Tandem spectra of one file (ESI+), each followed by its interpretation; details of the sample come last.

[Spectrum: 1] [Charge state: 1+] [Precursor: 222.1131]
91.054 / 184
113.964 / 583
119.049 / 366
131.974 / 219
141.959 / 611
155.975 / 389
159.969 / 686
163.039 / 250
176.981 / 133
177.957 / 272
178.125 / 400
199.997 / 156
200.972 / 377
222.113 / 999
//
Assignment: The ion is C12H16NO3+. A better scan would help confirm this. Much of the strong signal is not assigned to this ion. Observed at 186 s.

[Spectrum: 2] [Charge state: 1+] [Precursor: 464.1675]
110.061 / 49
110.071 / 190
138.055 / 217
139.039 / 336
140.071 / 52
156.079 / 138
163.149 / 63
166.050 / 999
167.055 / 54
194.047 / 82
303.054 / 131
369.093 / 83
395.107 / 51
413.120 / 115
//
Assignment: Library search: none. Candidate ion formulas, none certain: C21H26N3O9+ 0.39. Fragments with one fitting formula: 138.055 C7H8NO2+, 110.071 C5H8N3+. Often a marker: 110.071 (histidine immonium); isomers are possible. Observed at 185 s.

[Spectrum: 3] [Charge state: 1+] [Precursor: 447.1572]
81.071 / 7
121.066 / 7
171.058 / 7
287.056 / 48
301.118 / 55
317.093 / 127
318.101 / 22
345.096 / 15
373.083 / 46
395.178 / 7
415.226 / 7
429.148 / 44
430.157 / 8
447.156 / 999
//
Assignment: C20H28N2NaO6S+; most likely C20H28N2O6S as [M+Na]+. No structure assigned. A better scan would help confirm this. Confidence 0.71. Observed at 182 s.
Fragment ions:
- 171.058 C7H11N2OS+
- 287.056 C10H16NaO6S+
- 317.093 C14H18N2NaO3S+
- 318.101 C13H20NO6S+
- 373.083 C16H18N2NaO5S+ loss of C4H10O
- 429.148 C20H26N2NaO5S+ loss of H2O
- 447.156 C20H28N2NaO6S+ precursor

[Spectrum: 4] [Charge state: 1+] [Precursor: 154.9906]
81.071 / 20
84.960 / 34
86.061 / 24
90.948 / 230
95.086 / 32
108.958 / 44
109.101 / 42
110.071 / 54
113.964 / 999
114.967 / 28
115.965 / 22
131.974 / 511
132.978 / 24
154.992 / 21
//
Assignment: Reads as inorganic or metal-containing ion. Confidence 0.80. Observed at 183 s.

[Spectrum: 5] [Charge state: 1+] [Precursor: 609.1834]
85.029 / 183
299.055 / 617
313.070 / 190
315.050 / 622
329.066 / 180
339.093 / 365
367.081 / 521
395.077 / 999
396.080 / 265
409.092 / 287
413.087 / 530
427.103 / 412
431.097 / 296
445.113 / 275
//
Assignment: The ion is C28H33O15+. Class: Flavonoids. Confidence 0.99. Observed at 181 s.
Fragment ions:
- 85.029 C4H5O2+
- 299.055 C16H11O6+
- 313.070 C17H13O6+
- 315.050 C16H11O7+
- 329.066 C17H13O7+
- 339.093 C12H19O11+
- 367.081 C20H15O7+
- 413.087 C21H17O9+
- 427.103 C22H19O9+
- 431.097 C21H19O10+
- 445.113 C22H21O10+

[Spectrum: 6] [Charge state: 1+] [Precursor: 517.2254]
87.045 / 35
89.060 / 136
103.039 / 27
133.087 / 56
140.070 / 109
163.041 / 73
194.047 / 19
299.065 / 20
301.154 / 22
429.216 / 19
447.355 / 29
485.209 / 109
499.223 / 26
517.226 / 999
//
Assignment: Ion formula probably C22H38NaO12+. A better scan would help confirm this. Observed at 175 s.

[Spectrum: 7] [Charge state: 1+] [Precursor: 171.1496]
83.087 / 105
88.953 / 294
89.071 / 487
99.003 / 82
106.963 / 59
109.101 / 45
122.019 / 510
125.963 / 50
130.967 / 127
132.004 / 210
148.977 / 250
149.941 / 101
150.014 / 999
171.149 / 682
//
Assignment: Ion formula probably C9H19N2O+. The call may need more than this one scan. Much of the strong signal is not assigned to this ion. Observed at 186 s.

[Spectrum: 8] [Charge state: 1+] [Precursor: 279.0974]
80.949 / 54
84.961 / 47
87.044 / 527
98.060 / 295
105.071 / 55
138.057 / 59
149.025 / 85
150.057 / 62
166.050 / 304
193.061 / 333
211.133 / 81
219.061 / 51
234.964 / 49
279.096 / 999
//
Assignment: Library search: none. Candidate ion formulas, none certain: C13H15N2O5+ 0.54. Top candidate: [M+H]+ of C13H14N2O5. Assuming C13H15N2O5+: peaks explained: 193.061 C9H9N2O3+, 166.050 C8H8NO3+, 105.071 C8H9+, 98.060 C5H8NO+, 87.044 C4H7O2+. Observed at 183 s.

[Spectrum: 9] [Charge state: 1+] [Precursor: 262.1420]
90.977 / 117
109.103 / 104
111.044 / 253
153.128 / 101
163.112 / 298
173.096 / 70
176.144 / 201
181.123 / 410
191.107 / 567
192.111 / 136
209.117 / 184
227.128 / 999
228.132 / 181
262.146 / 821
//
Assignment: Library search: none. Formula: undetermined. Fragments with one fitting formula: 163.112 C11H15O+, 153.128 C10H17O+, 111.044 C6H7O2+. Observed at 180 s.

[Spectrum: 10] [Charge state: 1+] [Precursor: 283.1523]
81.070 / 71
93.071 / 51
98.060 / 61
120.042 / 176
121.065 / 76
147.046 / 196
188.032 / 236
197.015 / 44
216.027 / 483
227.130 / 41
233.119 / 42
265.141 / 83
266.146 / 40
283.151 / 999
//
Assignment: Ion formula probably C13H24NaO5+. Observed at 183 s.

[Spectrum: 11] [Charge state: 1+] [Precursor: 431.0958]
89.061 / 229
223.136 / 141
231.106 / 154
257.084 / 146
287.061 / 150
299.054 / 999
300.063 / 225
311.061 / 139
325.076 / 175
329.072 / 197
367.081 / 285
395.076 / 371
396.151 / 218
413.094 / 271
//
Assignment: C21H19O10+; most likely C21H18O10 as [M+H]+. No structure assigned. A better scan would help confirm this. Confidence 0.82. Observed at 175 s.
Fragment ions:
- 89.061 C4H9O2+
- 299.054 C16H11O6+
- 300.063 C16H12O6+•
- 367.081 C20H15O7+ loss of CH2O2 + H2O
- 395.076 C21H15O8+ loss of 2 H2O

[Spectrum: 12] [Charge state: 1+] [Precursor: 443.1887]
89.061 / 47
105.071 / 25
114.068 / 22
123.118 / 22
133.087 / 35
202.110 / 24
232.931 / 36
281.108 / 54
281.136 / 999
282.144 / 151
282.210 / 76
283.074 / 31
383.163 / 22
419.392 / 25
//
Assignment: C19H32NaO10+; most likely C19H32O10 as [M+Na]+. No structure assigned. Confidence 0.86. Observed at 179 s.
Fragment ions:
- 89.061 C4H9O2+
- 281.136 C13H22NaO5+

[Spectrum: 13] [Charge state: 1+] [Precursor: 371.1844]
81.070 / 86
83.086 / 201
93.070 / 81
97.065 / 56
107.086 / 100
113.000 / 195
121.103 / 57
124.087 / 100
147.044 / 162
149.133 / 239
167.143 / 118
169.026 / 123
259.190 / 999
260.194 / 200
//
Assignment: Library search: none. Formula: undetermined. Fragments with one fitting formula: 167.143 C11H19O+, 149.133 C11H17+, 107.086 C8H11+, 97.065 C6H9O+, 93.070 C7H9+, 83.086 C6H11+, 81.070 C6H9+. Observed at 178 s.

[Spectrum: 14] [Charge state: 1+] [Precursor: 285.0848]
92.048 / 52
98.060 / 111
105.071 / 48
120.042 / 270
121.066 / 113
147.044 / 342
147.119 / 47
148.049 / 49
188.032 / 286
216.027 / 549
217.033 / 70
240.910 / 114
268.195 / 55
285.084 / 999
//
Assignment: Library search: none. Formula: undetermined. Fragments with one fitting formula: 98.060 C5H8NO+. Observed at 184 s.

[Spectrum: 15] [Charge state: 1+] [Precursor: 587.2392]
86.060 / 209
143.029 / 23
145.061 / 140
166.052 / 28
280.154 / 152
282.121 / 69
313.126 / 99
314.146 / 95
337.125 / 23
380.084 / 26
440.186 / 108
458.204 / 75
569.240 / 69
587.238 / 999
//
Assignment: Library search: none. Formula: undetermined. Fragments with one fitting formula: 145.061 C5H9N2O3+, 86.060 C4H8NO+. Observed at 176 s.

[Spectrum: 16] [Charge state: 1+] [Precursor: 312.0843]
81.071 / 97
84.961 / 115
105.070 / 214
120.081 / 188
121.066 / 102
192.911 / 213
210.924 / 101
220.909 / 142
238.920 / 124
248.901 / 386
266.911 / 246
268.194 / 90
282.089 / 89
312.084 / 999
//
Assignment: Ion formula probably C15H15NNaO5+. This ion alone may not settle the call. Observed at 182 s.

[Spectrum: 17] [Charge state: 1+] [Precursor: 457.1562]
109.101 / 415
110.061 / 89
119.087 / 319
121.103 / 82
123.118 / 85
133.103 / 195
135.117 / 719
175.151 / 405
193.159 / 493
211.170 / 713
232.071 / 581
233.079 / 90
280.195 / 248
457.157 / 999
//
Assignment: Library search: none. Formula: undetermined. Fragments with one fitting formula: 135.117 C10H15+, 109.101 C8H13+. Observed at 179 s.

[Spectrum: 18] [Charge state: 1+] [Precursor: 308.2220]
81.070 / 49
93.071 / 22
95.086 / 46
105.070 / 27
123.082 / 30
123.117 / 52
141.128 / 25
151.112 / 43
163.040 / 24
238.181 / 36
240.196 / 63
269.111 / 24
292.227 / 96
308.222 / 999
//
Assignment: The ion is C18H30NO3+. Confidence 0.97. Observed at 176 s.
Fragment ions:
- 81.070 C6H9+
- 93.071 C7H9+
- 95.086 C7H11+
- 105.070 C8H9+
- 123.117 C9H15+
- 141.128 C9H17O+
- 151.112 C10H15O+
- 163.040 C9H7O3+
- 238.181 C14H24NO2+ loss of C4H6O
- 240.196 C14H26NO2+ loss of C4H4O
- 308.222 C18H30NO3+ precursor

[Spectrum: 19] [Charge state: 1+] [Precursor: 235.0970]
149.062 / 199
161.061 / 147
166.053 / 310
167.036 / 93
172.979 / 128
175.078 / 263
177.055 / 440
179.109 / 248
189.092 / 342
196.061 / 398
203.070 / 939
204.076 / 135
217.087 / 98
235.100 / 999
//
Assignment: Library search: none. Formula: undetermined. Precursor loses H2O to 217.087, CH4O to 203.070, CH2O2 to 189.092. Observed at 180 s.

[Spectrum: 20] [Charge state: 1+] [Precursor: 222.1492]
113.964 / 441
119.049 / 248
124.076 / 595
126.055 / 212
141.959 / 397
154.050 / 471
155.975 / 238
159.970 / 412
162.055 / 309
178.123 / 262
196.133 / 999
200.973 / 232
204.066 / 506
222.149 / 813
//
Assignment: The ion is C13H20NO2+. This ion alone may not settle the call. Observed at 179 s.

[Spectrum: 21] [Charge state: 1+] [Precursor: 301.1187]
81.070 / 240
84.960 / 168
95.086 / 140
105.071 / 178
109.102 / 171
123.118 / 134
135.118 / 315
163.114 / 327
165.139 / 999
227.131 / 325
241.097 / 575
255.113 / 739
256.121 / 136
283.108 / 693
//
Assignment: The ion is C16H17N2O4+. Confidence 0.97. Observed at 187 s.
Fragment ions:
- 81.070 C6H9+
- 95.086 C7H11+
- 109.102 C8H13+
- 227.131 C15H17NO+•
- 241.097 C14H13N2O2+ loss of C2H4O2
- 255.113 C15H15N2O2+ loss of CH2O2
- 256.121 C15H16N2O2+•
- 283.108 C16H15N2O3+ loss of H2O

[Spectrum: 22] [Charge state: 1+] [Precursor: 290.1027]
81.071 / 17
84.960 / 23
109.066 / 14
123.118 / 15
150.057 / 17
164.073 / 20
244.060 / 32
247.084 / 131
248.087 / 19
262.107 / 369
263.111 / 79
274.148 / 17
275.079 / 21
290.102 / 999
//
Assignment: Ion formula probably C15H16NO5+. A better scan would help confirm this. Confidence 0.76. Observed at 181 s.
Fragment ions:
- 81.071 C6H9+
- 244.060 C13H10NO4+ loss of C2H6O
- 247.084 C13H13NO4+•
- 262.107 C14H16NO4+ loss of CO
- 290.102 C15H16NO5+ precursor

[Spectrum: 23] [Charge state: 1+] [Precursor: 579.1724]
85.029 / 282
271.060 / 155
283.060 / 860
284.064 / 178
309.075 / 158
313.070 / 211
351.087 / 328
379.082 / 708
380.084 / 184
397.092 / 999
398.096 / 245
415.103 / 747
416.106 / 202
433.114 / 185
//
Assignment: [M+H]+ of C27H30O14; probably isovitexin 2''-O-rhamnoside, CC1OC(OC2C(c3c(O)cc4oc(-c5ccc(O)cc5)cc(=O)c4c3O)OC(CO)C(O)C2O)C(O)C(O)C1O or a near isomer. Confidence 0.70. Observed at 178 s.
Fragment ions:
- 85.029 C4H5O2+
- 271.060 C15H11O5+
- 283.060 C16H11O5+
- 309.075 C18H13O5+
- 313.070 C17H13O6+
- 351.087 C20H15O6+
- 397.092 C21H17O8+
- 415.103 C21H19O9+
- 433.114 C21H21O10+

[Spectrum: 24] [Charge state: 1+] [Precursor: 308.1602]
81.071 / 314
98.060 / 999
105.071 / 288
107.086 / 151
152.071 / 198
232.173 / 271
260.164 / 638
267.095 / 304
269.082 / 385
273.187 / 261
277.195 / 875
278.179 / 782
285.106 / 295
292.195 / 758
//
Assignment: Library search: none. Formula: undetermined. Fragments with one fitting formula: 152.071 C8H10NO2+, 107.086 C8H11+, 98.060 C5H8NO+, 81.071 C6H9+. Observed at 184 s.

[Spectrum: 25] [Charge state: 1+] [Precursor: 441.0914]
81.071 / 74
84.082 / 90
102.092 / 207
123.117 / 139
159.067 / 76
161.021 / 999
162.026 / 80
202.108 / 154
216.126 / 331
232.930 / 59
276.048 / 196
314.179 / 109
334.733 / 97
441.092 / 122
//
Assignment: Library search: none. Formula: undetermined. Fragments with one fitting formula: 123.117 C9H15+, 84.082 C5H10N+, 81.071 C6H9+. Observed at 184 s.

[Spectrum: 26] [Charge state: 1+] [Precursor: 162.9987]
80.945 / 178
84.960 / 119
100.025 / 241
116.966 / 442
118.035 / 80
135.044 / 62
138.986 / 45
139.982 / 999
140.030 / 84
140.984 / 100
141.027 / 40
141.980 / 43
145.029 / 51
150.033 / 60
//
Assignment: Reads as inorganic or metal-containing ion. Confidence 0.80. Observed at 178 s.

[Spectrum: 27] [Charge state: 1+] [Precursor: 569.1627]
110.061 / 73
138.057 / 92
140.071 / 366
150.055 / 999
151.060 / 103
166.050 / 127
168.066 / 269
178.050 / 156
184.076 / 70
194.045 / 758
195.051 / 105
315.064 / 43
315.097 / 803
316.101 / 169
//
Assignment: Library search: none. Formula: undetermined. Fragments with one fitting formula: 168.066 C8H10NO3+, 140.071 C7H10NO2+. Observed at 177 s.

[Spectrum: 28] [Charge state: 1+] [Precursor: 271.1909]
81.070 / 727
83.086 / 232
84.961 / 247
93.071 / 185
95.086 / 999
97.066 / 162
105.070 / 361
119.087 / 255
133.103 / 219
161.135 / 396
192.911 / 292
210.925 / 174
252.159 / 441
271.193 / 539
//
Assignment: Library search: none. Formula: undetermined. Fragments with one fitting formula: 95.086 C7H11+, 83.086 C6H11+, 81.070 C6H9+. Observed at 186 s.

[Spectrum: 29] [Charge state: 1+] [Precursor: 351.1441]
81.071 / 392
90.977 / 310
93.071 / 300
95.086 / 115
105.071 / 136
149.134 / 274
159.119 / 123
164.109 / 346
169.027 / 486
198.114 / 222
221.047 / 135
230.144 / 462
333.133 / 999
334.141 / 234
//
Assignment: C18H23O7+; most likely C18H22O7 as [M+H]+. No structure assigned. Observed at 186 s.

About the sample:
Sample origin: Zea mays
Mass spectrometer: Q-Exactive
Preparation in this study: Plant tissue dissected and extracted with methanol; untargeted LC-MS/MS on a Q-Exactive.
Run details: treatment: untreated control; extract: methanol; material: corn plant tissue
Data set: Corn-Bacillus Interaction V
Accession: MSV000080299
